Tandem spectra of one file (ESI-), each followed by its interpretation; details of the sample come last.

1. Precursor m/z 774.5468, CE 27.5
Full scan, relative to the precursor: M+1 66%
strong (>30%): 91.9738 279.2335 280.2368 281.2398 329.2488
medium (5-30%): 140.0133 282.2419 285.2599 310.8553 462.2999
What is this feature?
Likely formula C45H78NO7P ([M-H]-, ion C45H77NO7P-). Confidence 0.89. RT = 671 s.
Peak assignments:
  279.2335 C18H31O2-
  285.2599 C21H33-
  329.2488 C22H33O2-
  462.2999 C23H45NO6P-

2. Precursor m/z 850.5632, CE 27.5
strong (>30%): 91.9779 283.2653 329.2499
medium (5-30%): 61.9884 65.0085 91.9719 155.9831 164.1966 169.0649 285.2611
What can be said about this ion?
Tentative composition C45H82NNaO10P-. Another ion of the same compound would help confirm this. Confidence 0.80. RT = 678 s.
Peak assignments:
  155.9831 C3H4NNaO3P-
  283.2653 C18H35O2-
  285.2611 C21H33-

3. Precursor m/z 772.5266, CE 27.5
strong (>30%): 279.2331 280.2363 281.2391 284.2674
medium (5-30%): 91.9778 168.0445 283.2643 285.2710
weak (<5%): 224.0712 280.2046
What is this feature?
Composition C43H76NNaO7P-; not identified further. Likely class: Glycerophospholipids. Another ion of the same compound would help confirm this. Confidence 0.97. The spectrum may be mixed. RT = 681 s.
Peak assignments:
  283.2643 C18H35O2-

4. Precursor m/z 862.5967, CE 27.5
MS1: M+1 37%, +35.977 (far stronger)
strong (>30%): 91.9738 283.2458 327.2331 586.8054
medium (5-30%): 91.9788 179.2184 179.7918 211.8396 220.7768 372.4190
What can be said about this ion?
Tentative composition C49H85NO9P-. RT = 684 s

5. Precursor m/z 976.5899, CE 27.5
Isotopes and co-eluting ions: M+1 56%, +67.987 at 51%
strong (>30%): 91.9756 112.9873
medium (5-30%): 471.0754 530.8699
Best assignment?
Tentative composition C51H88NNaO13P-. Another ion of the same compound would help confirm this. Confidence 0.63. RT = 744 s

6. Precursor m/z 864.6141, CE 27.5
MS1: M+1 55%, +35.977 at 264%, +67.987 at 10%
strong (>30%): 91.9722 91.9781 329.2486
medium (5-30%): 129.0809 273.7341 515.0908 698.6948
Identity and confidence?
Likely the lipid PC O-40:6 (C48H86NO7P, [M+HCOO]-). Much of the strong signal is not assigned to this ion. RT = 768 s

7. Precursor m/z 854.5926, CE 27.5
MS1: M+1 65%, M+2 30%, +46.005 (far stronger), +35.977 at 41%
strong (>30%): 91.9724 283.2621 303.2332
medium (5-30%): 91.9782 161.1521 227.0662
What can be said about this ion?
Tentative composition C47H85NO10P-. A better scan would help confirm this. RT = 778 s

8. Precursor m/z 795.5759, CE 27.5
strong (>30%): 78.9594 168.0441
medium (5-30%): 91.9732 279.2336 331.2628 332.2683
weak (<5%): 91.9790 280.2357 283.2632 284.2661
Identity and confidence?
Likely the lipid PE 40:4 (C45H82NO8P, [M-H]-). What was isolated is the M+1 isotope of that ion. Confidence 0.88. The spectrum may be mixed. RT = 778 s

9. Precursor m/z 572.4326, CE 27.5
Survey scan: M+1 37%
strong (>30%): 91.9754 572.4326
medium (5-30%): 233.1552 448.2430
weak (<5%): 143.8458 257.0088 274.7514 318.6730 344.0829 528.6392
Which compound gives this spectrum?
Candidate ion formulas, none certain: C35H58NO5- (score 0.13, explains 39%). RT = 791 s

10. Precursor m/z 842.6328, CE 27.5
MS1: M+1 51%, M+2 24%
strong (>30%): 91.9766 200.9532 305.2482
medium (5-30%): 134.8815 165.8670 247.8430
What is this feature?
Tentatively the lipid HexCer 42:3;O2 (C48H89NO8, [M+Cl]-). Another ion of the same compound would help confirm this. Confidence 0.56. RT = 814 s.
Peak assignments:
  305.2482 C20H33O2-

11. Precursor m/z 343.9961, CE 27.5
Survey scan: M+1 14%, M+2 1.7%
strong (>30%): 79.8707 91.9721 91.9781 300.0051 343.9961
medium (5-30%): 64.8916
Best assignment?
Likely inorganic or metal-containing ion. Confidence 0.65. RT = 814 s

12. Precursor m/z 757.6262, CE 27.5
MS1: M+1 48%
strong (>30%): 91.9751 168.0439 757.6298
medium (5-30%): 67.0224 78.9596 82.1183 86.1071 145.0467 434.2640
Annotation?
Tentatively the lipid SM 38:1;O2 (C43H87N2O6P, [M-H]-). RT = 853 s

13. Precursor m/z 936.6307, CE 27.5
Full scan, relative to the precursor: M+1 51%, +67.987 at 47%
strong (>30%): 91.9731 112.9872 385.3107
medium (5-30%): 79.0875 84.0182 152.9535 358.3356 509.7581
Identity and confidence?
Tentative composition C50H92NNaO11P-. Another ion of the same compound would help confirm this. Confidence 0.61. RT = 892 s.
Peak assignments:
  358.3356 C21H44NO3-

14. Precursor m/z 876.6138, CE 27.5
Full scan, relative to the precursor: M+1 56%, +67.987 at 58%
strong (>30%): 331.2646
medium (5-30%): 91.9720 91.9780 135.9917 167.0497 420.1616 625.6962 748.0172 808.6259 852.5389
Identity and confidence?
Tentatively the lipid PE O-42:4 (C47H88NO7P, [M-H+HCOONa]-). Another ion of the same compound would help confirm this. Confidence 0.52. RT = 973 s

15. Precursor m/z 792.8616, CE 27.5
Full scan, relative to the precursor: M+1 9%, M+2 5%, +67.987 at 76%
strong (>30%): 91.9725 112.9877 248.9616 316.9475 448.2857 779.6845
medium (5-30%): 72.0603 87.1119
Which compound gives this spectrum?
Probably not a sample metabolite as such: salt cluster ion, C12H12O24Na11-. Confidence 0.64. RT = 1170 s

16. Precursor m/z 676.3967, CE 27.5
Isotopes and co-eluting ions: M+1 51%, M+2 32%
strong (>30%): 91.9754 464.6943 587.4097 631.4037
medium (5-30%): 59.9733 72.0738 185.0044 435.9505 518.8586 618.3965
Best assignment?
Candidate ion formulas, none certain: C37H59NO8P- (score 0.30, explains 60%). RT = 1733 s

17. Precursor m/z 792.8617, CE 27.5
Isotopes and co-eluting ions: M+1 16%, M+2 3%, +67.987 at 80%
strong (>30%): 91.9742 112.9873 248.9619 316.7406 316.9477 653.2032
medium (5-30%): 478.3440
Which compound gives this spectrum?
Probably not a sample metabolite as such: salt cluster ion, C12H12O24Na11-. Confidence 0.64. RT = 1956 s

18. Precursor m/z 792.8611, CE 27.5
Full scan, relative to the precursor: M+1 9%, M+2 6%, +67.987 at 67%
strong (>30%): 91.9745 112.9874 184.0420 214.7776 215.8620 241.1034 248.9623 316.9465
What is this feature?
Probably not a sample metabolite as such: salt cluster ion, C12H12O24Na11-. Confidence 0.64. RT = 2064 s

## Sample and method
Organism or sample type: Mus musculus
MS platform: Thermo Q Exactive Orbitrap
Treatment: dimethyl fumarate
Material: blood plasma
Medium: high-fat diet
This injection: sample source: Plasma; chromatography: Reversed phase; Thermo Acclaim C30 (150 x 2.1mm,3um)
Project: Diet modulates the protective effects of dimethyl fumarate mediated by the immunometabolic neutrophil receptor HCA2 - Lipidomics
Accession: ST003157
